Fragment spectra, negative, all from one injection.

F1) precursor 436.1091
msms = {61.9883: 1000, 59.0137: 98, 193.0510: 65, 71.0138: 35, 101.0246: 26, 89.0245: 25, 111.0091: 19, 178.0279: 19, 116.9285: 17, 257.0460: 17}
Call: Candidate ion formulas, none certain: C16H22NO13-, score 0.80. Under C16H22NO13-: peaks explained: 193.0510 C10H9O4-, 59.0137 C2H3O2-. Collision energy 27.5.

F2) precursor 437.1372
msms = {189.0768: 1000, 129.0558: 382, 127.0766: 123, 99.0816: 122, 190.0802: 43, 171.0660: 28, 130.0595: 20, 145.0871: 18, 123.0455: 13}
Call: Fragments with one fitting formula: 129.0558 C6H9O3-, 127.0766 C7H11O2-, 99.0816 C6H11O-. Collision energy 27.5.

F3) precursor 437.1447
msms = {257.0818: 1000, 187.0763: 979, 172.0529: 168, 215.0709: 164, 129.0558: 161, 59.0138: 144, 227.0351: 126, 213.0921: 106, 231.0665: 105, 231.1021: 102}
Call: C21H25O10-; most likely C21H26O10 as [M-H]-. No structure assigned. Collision energy 27.5.
Annotated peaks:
  231.0665 = C13H11O4-
  227.0351 = C13H7O4-
  213.0921 = C14H13O2-
  187.0763 = C12H11O2-
  172.0529 = C11H8O2-•
  129.0558 = C6H9O3-
  59.0138 = C2H3O2-

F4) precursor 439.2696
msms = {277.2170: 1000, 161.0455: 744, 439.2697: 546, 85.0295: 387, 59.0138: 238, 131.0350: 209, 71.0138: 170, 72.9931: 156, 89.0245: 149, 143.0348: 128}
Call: Ion formula C24H39O7-; adduct and structure open. Collision energy 27.5.
Annotated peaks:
  439.2697 = C24H39O7- precursor
  161.0455 = C6H9O5-
  143.0348 = C6H7O4-
  131.0350 = C5H7O4-
  89.0245 = C3H5O3-
  85.0295 = C4H5O2-
  72.9931 = C2HO3-
  71.0138 = C3H3O2-
  59.0138 = C2H3O2-

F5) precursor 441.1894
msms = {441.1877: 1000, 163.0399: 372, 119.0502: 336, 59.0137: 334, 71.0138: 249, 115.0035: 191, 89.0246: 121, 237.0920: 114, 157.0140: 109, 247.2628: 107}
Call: Fragments with one fitting formula: 119.0502 C8H7O-, 89.0246 C3H5O3-, 71.0138 C3H3O2-, 59.0137 C2H3O2-. Collision energy 27.5.

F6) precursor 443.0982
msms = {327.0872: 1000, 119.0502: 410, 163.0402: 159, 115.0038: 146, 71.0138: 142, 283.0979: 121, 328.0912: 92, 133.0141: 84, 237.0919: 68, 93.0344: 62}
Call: C22H19O10-; most likely C22H20O10 as [M-H]-. No structure assigned. Collision energy 27.5.

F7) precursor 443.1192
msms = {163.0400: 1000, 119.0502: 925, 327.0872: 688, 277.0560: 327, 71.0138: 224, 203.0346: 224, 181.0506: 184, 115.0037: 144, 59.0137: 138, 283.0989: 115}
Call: Tentative composition C19H23O12-. Collision energy 27.5.
Annotated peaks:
  283.0989 = C17H15O4- loss of C2H8O8
  181.0506 = C9H9O4-
  163.0400 = C9H7O3-
  119.0502 = C8H7O-
  115.0037 = C4H3O4-
  71.0138 = C3H3O2-
  59.0137 = C2H3O2-

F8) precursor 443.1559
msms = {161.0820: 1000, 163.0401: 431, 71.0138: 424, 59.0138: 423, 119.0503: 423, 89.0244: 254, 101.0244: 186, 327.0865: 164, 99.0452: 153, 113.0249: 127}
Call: C20H27O11-; most likely C20H28O11 as [M-H]-. No structure assigned. Collision energy 27.5.
Annotated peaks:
  163.0401 = C9H7O3-
  161.0820 = C7H13O4-
  119.0503 = C8H7O-
  113.0249 = C5H5O3-
  101.0244 = C4H5O3-
  99.0452 = C5H7O2-
  89.0244 = C3H5O3-
  71.0138 = C3H3O2-
  59.0138 = C2H3O2-

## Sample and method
Species named by the depositors: Bletilla striata
Mass spectrometer: Q Exactive
Data set: Reference metabolome of Bletilla striata, several tissues, redundant spectra removed
